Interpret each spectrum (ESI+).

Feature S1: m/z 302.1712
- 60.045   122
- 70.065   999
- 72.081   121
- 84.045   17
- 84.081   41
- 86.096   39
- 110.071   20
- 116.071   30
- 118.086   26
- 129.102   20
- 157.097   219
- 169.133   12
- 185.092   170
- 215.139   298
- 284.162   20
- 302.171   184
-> Likely Ser-Pro-Val, CC(C)C(NC(=O)C1CCCN1C(=O)C(N)CO)C(=O)O or a close isomer (C13H23N3O5, [M+H]+). Likely class: Carboxylic acids and derivatives. Eluted at 0.7 min.
Chance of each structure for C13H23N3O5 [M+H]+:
- Ser-Pro-Val, CC(C)C(NC(=O)C1CCCN1C(=O)C(N)CO)C(=O)O (0.73)
- other (0.27)
Peaks:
- 302.171 precursor
- 215.139 C10H19N2O3+ (loss of C3H5NO2)
- 185.092 C8H13N2O3+ (loss of C5H11NO2)
- 157.097 C7H13N2O2+ (loss of C6H11NO3)
- 84.081 C5H10N+
- 72.081 C4H10N+
- 70.065 C4H8N+
- 60.045 C2H6NO+

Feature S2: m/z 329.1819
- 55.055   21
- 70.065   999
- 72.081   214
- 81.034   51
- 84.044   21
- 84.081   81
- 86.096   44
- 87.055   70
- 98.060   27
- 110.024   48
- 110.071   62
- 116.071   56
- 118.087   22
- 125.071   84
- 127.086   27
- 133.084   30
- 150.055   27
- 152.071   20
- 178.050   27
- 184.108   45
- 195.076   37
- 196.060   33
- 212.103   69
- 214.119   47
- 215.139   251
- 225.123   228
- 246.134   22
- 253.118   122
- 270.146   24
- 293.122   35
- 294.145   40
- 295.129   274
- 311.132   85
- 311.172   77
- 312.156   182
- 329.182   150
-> Likely Asn-Pro-Val, CC(C)C(NC(=O)C1CCCN1C(=O)C(N)CC(N)=O)C(=O)O or a close isomer (C14H24N4O5, [M+H]+). Eluted at 0.7 min.
Chance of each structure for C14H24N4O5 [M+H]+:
- Asn-Pro-Val, CC(C)C(NC(=O)C1CCCN1C(=O)C(N)CC(N)=O)C(=O)O (0.70)
- other (0.30)
Peaks:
- 329.182 precursor
- 312.156 C14H22N3O5+ (loss of NH3)
- 311.172 C14H23N4O4+ (loss of H2O)
- 294.145 C14H20N3O4+ (loss of H2O + NH3)
- 253.118 C12H17N2O4+ (loss of C2H8N2O)
- 225.123 C11H17N2O3+ (loss of C3H8N2O2)
- 215.139 C10H19N2O3+ (loss of C4H6N2O2)
- 214.119 C9H16N3O3+ (loss of C5H9NO2)
- 212.103 C9H14N3O3+ (loss of C5H11NO2)
- 184.108 C8H14N3O2+ (loss of C6H11NO3)
- 125.071 C6H9N2O+
- 116.071 C5H10NO2+
- 110.071 C5H8N3+
- 110.024 C5H4NO2+
- 87.055 C3H7N2O+
- 86.096 C5H12N+
- 84.081 C5H10N+
- 81.034 C5H5O+
- 72.081 C4H10N+
- 70.065 C4H8N+

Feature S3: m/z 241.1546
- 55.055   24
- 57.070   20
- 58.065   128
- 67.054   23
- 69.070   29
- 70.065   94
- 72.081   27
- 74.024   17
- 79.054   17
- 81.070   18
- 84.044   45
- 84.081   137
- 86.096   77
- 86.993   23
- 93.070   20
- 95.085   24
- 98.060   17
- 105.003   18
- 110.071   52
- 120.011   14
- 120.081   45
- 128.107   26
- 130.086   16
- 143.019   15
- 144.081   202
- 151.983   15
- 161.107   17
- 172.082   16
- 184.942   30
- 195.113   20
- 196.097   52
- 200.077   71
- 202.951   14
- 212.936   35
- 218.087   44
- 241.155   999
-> Ion formula probably C12H21N2O3+. Eluted at 0.8 min.
Peaks:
- 241.155 precursor
- 196.097 C10H14NO3+ (loss of C2H7N)
- 195.113 C10H15N2O2+ (loss of C2H6O)
- 161.107 C10H13N2+ (loss of C2H8O3)
- 144.081 C10H10N+ (loss of C2H11NO3)
- 130.086 C6H12NO2+ (loss of C6H9NO)
- 128.107 C7H14NO+ (loss of C5H7NO2)
- 120.081 C8H10N+ (loss of C4H11NO3)
- 98.060 C5H8NO+ (loss of C7H13NO2)
- 95.085 C7H11+ (loss of C5H10N2O3)
- 93.070 C7H9+ (loss of C5H12N2O3)
- 86.096 C5H12N+ (loss of C7H9NO3)
- 84.081 C5H10N+ (loss of C7H11NO3)
- 84.044 C4H6NO+ (loss of C8H15NO2)
- 81.070 C6H9+ (loss of C6H12N2O3)
- 79.054 C6H7+ (loss of C6H14N2O3)
- 74.024 C2H4NO2+ (loss of C10H17NO)
- 72.081 C4H10N+ (loss of C8H11NO3)
- 70.065 C4H8N+ (loss of C8H13NO3)
- 69.070 C5H9+ (loss of C7H12N2O3)
- 67.054 C5H7+ (loss of C7H14N2O3)
- 58.065 C3H8N+ (loss of C9H13NO3)
- 57.070 C4H9+ (loss of C8H12N2O3)
- 55.055 C4H7+ (loss of C8H14N2O3)

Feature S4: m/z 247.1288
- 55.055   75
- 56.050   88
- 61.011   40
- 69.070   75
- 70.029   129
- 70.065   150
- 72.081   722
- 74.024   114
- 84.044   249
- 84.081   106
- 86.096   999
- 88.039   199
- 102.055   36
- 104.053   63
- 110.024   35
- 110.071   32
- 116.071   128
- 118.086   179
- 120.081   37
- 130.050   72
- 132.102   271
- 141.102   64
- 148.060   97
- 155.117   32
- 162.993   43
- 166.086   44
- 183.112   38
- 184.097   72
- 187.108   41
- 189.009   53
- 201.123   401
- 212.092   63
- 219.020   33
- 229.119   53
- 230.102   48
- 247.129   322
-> C10H19N2O5+; most likely C10H18N2O5 as [M+H]+. No structure assigned. Likely class: Carboxylic acids and derivatives. Eluted at 0.8 min.
Chance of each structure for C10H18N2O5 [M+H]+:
- Asp-Ile, CCC(C)C(NC(=O)C(N)CC(=O)O)C(=O)O (0.30)
- aspartylleucine, CC(C)CC(NC(=O)C(N)CC(=O)O)C(=O)O (0.18)
- other (0.52)
Peaks:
- 247.129 precursor
- 230.102 C10H16NO5+ (loss of NH3)
- 229.119 C10H17N2O4+ (loss of H2O)
- 212.092 C10H14NO4+ (loss of H2O + NH3)
- 201.123 C9H17N2O3+ (loss of CH2O2)
- 187.108 C8H15N2O3+ (loss of C2H4O2)
- 184.097 C9H14NO3+ (loss of CH5NO2)
- 166.086 C9H12NO2+ (loss of CH7NO3)
- 148.060 C5H10NO4+ (loss of C5H9NO)
- 141.102 C7H13N2O+ (loss of C3H6O4)
- 132.102 C6H14NO2+ (loss of C4H5NO3)
- 130.050 C5H8NO3+ (loss of C5H11NO2)
- 118.086 C5H12NO2+ (loss of C5H7NO3)
- 116.071 C5H10NO2+ (loss of C5H9NO3)
- 88.039 C3H6NO2+ (loss of C7H13NO3)
- 86.096 C5H12N+ (loss of C5H7NO5)
- 84.081 C5H10N+ (loss of C5H9NO5)
- 84.044 C4H6NO+ (loss of C6H13NO4)
- 74.024 C2H4NO2+ (loss of C8H15NO3)
- 72.081 C4H10N+ (loss of C6H9NO5)
- 70.065 C4H8N+ (loss of C6H11NO5)
- 70.029 C3H4NO+ (loss of C7H15NO4)
- 69.070 C5H9+ (loss of C5H10N2O5)
- 56.050 C3H6N+ (loss of C7H13NO5)
- 55.055 C4H7+ (loss of C6H12N2O5)

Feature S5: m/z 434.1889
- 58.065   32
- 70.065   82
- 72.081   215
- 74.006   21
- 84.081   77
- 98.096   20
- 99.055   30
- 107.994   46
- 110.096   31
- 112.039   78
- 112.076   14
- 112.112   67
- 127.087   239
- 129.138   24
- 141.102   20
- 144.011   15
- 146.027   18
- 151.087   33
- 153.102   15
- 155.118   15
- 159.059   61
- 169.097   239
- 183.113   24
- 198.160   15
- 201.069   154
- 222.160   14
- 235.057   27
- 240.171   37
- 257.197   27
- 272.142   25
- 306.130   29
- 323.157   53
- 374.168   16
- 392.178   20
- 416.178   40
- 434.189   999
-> C17H32N5O4S2+; most likely C17H31N5O4S2 as [M+H]+. No structure assigned. Eluted at 0.8 min.
Peaks:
- 434.189 precursor
- 416.178 C17H30N5O3S2+ (loss of H2O)
- 392.178 C15H30N5O3S2+ (loss of C2H2O)
- 374.168 C15H28N5O2S2+ (loss of C2H4O2)
- 323.157 C12H27N4O2S2+ (loss of C5H5NO2)
- 306.130 C12H24N3O2S2+ (loss of C5H8N2O2)
- 272.142 C12H22N3O2S+ (loss of C5H10N2O2S)
- 257.197 C12H25N4O2+ (loss of C5H7NO2S2)
- 240.171 C12H22N3O2+ (loss of C5H10N2O2S2)
- 222.160 C12H20N3O+
- 198.160 C10H20N3O+
- 183.113 C9H15N2O2+
- 169.097 C8H13N2O2+
- 159.059 C6H11N2OS+
- 155.118 C8H15N2O+
- 153.102 C8H13N2O+
- 151.087 C8H11N2O+
- 146.027 C5H8NO2S+
- 144.011 C5H6NO2S+
- 141.102 C7H13N2O+
- 129.138 C7H17N2+
- 127.087 C6H11N2O+
- 112.112 C7H14N+
- 112.076 C6H10NO+
- 112.039 C5H6NO2+
- 110.096 C7H12N+
- 107.994 C2H6NS2+
- 99.055 C4H7N2O+
- 98.096 C6H12N+
- 84.081 C5H10N+
- 74.006 C2H4NS+
- 72.081 C4H10N+
- 70.065 C4H8N+
- 58.065 C3H8N+

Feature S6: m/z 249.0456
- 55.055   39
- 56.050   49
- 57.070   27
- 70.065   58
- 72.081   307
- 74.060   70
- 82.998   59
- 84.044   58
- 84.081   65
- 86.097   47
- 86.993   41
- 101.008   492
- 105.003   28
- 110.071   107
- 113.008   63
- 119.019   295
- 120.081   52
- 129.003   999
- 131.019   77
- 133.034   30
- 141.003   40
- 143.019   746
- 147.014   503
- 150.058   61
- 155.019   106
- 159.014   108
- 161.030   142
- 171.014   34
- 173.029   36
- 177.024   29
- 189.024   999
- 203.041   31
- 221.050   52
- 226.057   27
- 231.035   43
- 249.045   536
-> Precursor loses C2H4O2 to 189.024. Eluted at 0.8 min.

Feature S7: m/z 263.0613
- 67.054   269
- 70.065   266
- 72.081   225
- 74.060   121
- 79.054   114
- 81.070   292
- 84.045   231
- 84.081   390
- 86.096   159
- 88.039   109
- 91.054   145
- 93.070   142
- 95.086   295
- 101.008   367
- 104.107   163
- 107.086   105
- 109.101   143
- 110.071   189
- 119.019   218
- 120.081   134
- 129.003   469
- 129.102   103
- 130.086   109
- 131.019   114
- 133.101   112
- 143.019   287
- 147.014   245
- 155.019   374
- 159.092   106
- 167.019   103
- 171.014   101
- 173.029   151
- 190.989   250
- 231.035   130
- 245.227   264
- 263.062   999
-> Precursor loses CH4O to 231.035, C5H8O4 to 131.019, C6H10O5 to 101.008. Low-mass fragments fit 159.092 C10H11N2+, 120.081 C8H10N+, 110.071 C5H8N3+, 84.045 C4H6NO+, 70.065 C4H8N+. Eluted at 0.8 min.

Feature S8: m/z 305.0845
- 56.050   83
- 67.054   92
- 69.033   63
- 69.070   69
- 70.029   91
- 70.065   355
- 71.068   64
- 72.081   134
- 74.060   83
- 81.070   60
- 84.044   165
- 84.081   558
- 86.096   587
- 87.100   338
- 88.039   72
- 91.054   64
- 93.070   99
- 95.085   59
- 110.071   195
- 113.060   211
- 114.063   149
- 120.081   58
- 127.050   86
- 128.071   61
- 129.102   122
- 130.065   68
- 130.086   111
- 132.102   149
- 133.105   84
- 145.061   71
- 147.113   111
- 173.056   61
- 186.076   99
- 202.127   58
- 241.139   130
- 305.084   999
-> Low-mass fragments fit 173.056 C6H9N2O4+, 145.061 C5H9N2O3+, 130.086 C6H12NO2+, 128.071 C6H10NO2+, 127.050 C5H7N2O2+, 113.060 C6H9O2+, 110.071 C5H8N3+, 95.085 C7H11+, 93.070 C7H9+, 91.054 C7H7+, 88.039 C3H6NO2+, 86.096 C5H12N+, 84.081 C5H10N+, 84.044 C4H6NO+, 81.070 C6H9+, 74.060 C3H8NO+, 72.081 C4H10N+, 70.065 C4H8N+, 70.029 C3H4NO+, 69.070 C5H9+, 69.033 C4H5O+, 67.054 C5H7+, 56.050 C3H6N+. Eluted at 0.9 min.

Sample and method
Sample origin: Mus musculus
Acquired on: Q Exactive
Preparation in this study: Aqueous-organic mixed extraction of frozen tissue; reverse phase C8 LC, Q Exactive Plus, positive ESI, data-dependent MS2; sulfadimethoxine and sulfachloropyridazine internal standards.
Sample metadata: material: colon contents; method: reverse phase C8, positive ESI, Q Exactive Plus, ddMS2; time: 89 days post infection; treatment: uninfected control
Study: Mice GIMap Large-Intestine Positive
